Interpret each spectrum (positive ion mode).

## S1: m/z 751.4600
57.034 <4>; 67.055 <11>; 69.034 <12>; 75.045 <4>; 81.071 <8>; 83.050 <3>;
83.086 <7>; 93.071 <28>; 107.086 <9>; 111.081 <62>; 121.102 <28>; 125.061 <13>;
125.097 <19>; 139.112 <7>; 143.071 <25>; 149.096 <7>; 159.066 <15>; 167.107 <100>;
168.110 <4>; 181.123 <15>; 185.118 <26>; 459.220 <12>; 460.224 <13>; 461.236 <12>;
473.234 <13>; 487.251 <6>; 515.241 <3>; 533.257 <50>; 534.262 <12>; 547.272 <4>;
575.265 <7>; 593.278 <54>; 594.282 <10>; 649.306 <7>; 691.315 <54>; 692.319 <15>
Low-mass fragments fit 143.071 C7H11O3+, 139.112 C9H15O+, 125.097 C8H13O+, 125.061 C7H9O2+, 111.081 C7H11O+, 107.086 C8H11+, 93.071 C7H9+, 83.086 C6H11+, 81.071 C6H9+, 69.034 C4H5O+, 67.055 C5H7+. No formula scored well. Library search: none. RT = 477 s

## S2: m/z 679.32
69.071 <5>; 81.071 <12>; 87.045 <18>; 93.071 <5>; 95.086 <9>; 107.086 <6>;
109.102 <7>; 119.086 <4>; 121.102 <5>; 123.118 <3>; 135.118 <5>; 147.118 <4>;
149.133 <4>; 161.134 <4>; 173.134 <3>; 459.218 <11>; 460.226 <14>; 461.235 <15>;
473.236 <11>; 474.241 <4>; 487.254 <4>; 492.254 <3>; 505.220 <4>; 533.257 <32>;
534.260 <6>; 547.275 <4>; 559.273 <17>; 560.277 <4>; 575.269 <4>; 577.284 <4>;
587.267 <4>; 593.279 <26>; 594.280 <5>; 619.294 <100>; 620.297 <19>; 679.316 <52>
Low-mass fragments fit 109.102 C8H13+, 107.086 C8H11+, 95.086 C7H11+, 93.071 C7H9+, 87.045 C4H7O2+, 81.071 C6H9+, 69.071 C5H9+. No formula scored well. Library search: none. RT = 477 s

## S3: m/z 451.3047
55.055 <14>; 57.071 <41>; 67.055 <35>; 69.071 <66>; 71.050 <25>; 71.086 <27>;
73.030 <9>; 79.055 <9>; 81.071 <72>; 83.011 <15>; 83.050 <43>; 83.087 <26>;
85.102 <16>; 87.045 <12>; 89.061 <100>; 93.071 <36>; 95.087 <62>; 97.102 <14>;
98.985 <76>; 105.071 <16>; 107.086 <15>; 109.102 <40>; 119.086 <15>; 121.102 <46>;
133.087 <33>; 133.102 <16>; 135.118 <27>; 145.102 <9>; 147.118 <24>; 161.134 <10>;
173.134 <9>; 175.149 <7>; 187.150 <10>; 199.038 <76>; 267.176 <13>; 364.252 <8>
Low-mass fragments fit 147.118 C11H15+, 145.102 C11H13+, 135.118 C10H15+, 119.086 C9H11+, 109.102 C8H13+, 107.086 C8H11+, 105.071 C8H9+, 97.102 C7H13+, 95.087 C7H11+, 93.071 C7H9+, 89.061 C4H9O2+, 87.045 C4H7O2+, 83.087 C6H11+, 83.050 C5H7O+, 81.071 C6H9+, 79.055 C6H7+, 71.086 C5H11+, 71.050 C4H7O+, 69.071 C5H9+, 67.055 C5H7+, 57.071 C4H9+, 55.055 C4H7+. Possible markers: 89.061 (polyethylene glycol unit). No formula scored well. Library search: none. RT = 478 s

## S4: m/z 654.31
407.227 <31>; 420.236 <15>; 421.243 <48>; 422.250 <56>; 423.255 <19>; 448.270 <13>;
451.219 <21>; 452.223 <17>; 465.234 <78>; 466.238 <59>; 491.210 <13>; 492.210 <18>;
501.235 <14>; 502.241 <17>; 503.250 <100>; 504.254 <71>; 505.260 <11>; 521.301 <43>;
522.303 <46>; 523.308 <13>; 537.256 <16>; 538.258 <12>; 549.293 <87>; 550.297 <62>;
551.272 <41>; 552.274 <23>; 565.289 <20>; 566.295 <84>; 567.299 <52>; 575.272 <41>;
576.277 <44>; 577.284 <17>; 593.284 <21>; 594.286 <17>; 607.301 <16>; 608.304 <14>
No formula scored well. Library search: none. RT = 480 s

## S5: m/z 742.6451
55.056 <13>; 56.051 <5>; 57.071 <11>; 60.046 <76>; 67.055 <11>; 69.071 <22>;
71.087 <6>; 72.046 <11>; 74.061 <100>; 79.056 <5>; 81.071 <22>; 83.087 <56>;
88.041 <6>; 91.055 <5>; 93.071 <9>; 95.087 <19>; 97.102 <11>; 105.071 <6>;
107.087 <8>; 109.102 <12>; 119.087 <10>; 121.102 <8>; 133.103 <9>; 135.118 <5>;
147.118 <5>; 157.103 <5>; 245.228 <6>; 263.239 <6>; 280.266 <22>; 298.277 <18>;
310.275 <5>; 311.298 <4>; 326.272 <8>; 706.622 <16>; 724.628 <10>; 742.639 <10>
Low-mass fragments fit 109.102 C8H13+, 105.071 C8H9+. No formula scored well. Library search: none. RT = 483 s

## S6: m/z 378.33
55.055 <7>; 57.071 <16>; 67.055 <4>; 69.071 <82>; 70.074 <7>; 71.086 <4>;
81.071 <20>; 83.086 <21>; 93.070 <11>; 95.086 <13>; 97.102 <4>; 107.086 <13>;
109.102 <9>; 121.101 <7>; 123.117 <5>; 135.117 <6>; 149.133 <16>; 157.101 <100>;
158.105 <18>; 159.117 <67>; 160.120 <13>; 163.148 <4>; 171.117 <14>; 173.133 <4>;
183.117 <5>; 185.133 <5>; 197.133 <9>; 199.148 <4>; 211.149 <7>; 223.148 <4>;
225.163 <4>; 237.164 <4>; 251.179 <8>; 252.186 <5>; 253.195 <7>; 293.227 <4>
Low-mass fragments fit 171.117 C13H15+, 159.117 C12H15+, 157.101 C12H13+, 149.133 C11H17+, 135.117 C10H15+, 109.102 C8H13+, 107.086 C8H11+, 95.086 C7H11+, 93.070 C7H9+, 83.086 C6H11+, 81.071 C6H9+, 69.071 C5H9+, 57.071 C4H9+, 55.055 C4H7+. No formula scored well. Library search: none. RT = 493 s

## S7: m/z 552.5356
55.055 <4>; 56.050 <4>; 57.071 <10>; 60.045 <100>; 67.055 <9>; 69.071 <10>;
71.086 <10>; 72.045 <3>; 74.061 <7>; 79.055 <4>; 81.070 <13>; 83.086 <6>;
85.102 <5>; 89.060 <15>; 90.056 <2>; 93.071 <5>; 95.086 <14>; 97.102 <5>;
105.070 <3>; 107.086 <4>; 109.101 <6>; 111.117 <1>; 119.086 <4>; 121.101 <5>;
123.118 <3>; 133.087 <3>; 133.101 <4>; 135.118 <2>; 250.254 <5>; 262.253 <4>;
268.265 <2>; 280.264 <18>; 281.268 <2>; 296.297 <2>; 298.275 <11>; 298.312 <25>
Low-mass fragments fit 109.101 C8H13+, 97.102 C7H13+, 95.086 C7H11+, 89.060 C4H9O2+, 85.102 C6H13+, 83.086 C6H11+, 81.070 C6H9+, 74.061 C3H8NO+, 71.086 C5H11+, 69.071 C5H9+, 67.055 C5H7+, 60.045 C2H6NO+, 57.071 C4H9+. No formula scored well. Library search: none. RT = 495 s

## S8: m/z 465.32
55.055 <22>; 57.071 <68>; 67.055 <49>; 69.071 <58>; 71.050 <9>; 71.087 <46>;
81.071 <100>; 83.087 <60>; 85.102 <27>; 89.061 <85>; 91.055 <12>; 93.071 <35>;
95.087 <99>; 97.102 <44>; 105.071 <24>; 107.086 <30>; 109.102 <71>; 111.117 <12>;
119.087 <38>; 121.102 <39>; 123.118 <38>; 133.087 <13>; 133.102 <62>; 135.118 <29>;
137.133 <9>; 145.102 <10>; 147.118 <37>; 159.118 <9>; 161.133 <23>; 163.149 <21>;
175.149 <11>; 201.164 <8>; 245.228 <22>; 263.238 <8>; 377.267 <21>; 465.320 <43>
Low-mass fragments fit 163.149 C12H19+, 161.133 C12H17+, 147.118 C11H15+, 145.102 C11H13+, 137.133 C10H17+, 135.118 C10H15+, 123.118 C9H15+, 119.087 C9H11+, 111.117 C8H15+, 109.102 C8H13+, 107.086 C8H11+, 105.071 C8H9+, 97.102 C7H13+, 95.087 C7H11+, 93.071 C7H9+, 91.055 C7H7+, 89.061 C4H9O2+, 85.102 C6H13+, 83.087 C6H11+, 81.071 C6H9+, 71.050 C4H7O+, 69.071 C5H9+, 67.055 C5H7+, 57.071 C4H9+, 55.055 C4H7+. Possible markers: 89.061 (polyethylene glycol unit). No formula scored well. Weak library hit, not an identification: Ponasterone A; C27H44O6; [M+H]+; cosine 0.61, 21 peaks. RT = 505 s

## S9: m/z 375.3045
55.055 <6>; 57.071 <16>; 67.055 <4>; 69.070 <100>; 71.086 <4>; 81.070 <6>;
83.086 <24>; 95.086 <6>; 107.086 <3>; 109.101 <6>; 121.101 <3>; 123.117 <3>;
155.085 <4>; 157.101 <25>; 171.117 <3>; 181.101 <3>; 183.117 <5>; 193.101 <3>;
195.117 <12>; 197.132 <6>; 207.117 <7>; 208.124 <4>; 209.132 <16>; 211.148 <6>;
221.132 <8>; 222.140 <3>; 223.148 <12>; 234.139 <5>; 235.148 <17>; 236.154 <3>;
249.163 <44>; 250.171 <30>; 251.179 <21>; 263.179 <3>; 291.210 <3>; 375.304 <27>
Low-mass fragments fit 157.101 C12H13+, 109.101 C8H13+, 95.086 C7H11+, 83.086 C6H11+, 81.070 C6H9+, 69.070 C5H9+, 57.071 C4H9+, 55.055 C4H7+. No formula scored well. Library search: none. RT = 511 s

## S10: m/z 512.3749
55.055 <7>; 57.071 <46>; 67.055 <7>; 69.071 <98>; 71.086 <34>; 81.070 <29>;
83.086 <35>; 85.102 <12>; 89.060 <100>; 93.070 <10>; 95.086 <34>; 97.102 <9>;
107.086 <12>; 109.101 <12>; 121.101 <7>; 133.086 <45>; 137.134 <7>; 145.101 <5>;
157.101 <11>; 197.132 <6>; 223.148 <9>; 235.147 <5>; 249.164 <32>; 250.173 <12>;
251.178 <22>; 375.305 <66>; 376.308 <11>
Low-mass fragments fit 157.101 C12H13+, 145.101 C11H13+, 137.134 C10H17+, 109.101 C8H13+, 107.086 C8H11+, 97.102 C7H13+, 95.086 C7H11+, 93.070 C7H9+, 89.060 C4H9O2+, 85.102 C6H13+, 83.086 C6H11+, 81.070 C6H9+, 71.086 C5H11+, 69.071 C5H9+, 67.055 C5H7+, 57.071 C4H9+, 55.055 C4H7+. Possible markers: 89.060 (polyethylene glycol unit). No formula scored well. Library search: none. RT = 513 s

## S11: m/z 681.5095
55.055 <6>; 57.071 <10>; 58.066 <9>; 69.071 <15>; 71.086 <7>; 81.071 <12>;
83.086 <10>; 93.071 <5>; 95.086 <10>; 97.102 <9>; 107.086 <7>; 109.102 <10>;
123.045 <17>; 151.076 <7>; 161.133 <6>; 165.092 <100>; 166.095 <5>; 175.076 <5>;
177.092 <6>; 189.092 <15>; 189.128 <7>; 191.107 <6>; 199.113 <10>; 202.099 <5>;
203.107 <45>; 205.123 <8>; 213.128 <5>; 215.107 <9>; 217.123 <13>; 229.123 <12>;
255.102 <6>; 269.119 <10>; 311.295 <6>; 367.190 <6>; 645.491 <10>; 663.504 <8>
Low-mass fragments fit 161.133 C12H17+, 123.045 C7H7O2+, 109.102 C8H13+, 107.086 C8H11+, 97.102 C7H13+, 95.086 C7H11+, 83.086 C6H11+, 81.071 C6H9+, 71.086 C5H11+, 69.071 C5H9+, 58.066 C3H8N+, 57.071 C4H9+, 55.055 C4H7+. No formula scored well. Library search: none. RT = 520 s

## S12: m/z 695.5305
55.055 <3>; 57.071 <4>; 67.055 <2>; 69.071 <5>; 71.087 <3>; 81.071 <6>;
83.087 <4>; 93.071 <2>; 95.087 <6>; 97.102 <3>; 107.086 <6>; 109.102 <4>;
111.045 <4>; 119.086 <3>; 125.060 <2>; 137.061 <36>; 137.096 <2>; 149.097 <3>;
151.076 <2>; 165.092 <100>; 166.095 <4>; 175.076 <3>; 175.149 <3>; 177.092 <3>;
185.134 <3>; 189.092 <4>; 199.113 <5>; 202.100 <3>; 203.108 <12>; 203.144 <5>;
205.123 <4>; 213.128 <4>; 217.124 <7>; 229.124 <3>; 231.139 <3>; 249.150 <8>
Low-mass fragments fit 107.086 C8H11+, 95.087 C7H11+, 81.071 C6H9+. No formula scored well. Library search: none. RT = 526 s

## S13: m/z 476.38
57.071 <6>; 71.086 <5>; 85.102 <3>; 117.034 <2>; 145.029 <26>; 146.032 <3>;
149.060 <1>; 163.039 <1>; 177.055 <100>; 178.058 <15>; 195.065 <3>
Best ion formula, uncertain: C30H51O4+. What was isolated is the M+1 isotope of that ion. RT = 573 s

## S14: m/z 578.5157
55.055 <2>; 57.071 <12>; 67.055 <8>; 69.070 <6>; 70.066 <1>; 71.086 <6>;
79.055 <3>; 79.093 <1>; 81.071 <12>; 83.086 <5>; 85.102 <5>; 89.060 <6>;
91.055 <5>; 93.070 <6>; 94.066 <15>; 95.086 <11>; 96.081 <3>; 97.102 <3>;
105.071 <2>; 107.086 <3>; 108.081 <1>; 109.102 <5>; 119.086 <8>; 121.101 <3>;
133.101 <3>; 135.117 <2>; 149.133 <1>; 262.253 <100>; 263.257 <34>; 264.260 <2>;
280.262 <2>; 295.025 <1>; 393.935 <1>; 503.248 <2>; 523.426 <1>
Low-mass fragments fit 119.086 C9H11+, 95.086 C7H11+, 94.066 C6H8N+, 93.070 C7H9+, 89.060 C4H9O2+, 83.086 C6H11+, 81.071 C6H9+, 71.086 C5H11+, 69.070 C5H9+, 67.055 C5H7+, 57.071 C4H9+. No formula scored well. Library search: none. RT = 585 s

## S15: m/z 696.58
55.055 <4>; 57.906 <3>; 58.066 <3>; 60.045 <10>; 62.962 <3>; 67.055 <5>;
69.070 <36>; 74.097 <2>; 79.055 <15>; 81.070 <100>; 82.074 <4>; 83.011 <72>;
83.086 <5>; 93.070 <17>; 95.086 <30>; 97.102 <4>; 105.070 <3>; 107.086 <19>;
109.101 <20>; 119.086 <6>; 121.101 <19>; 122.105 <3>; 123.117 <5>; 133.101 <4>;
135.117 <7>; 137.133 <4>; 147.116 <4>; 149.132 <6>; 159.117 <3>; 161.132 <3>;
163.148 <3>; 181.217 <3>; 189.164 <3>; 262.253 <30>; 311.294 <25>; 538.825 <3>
Low-mass fragments fit 149.132 C11H17+, 135.117 C10H15+, 119.086 C9H11+, 109.101 C8H13+, 107.086 C8H11+, 95.086 C7H11+, 93.070 C7H9+, 83.086 C6H11+, 81.070 C6H9+, 79.055 C6H7+, 69.070 C5H9+, 67.055 C5H7+, 60.045 C2H6NO+. No formula scored well. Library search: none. RT = 617 s

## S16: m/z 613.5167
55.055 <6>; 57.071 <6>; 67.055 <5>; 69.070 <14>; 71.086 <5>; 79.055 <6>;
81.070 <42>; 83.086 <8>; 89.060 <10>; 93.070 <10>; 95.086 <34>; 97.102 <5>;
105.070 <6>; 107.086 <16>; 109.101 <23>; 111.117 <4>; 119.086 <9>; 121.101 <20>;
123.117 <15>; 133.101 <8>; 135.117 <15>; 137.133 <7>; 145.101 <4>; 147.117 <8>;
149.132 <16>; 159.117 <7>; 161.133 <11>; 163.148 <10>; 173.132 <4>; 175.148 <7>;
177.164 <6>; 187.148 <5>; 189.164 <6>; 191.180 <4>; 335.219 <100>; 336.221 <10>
Low-mass fragments fit 163.148 C12H19+, 161.133 C12H17+, 159.117 C12H15+, 149.132 C11H17+, 147.117 C11H15+, 137.133 C10H17+, 135.117 C10H15+, 123.117 C9H15+, 119.086 C9H11+, 109.101 C8H13+, 107.086 C8H11+, 105.070 C8H9+, 97.102 C7H13+, 95.086 C7H11+, 93.070 C7H9+, 89.060 C4H9O2+, 83.086 C6H11+, 81.070 C6H9+, 79.055 C6H7+, 69.070 C5H9+, 67.055 C5H7+, 57.071 C4H9+, 55.055 C4H7+. No formula scored well. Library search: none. RT = 619 s

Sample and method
Source: Euphorbiaceae
Acquired on: Q-Exactive Plus
Preparation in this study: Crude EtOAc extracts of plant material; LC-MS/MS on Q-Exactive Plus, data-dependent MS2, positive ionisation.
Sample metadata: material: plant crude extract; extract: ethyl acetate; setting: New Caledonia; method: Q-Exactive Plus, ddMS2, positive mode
Data set: New Caledonian Euphorbiaceae part2
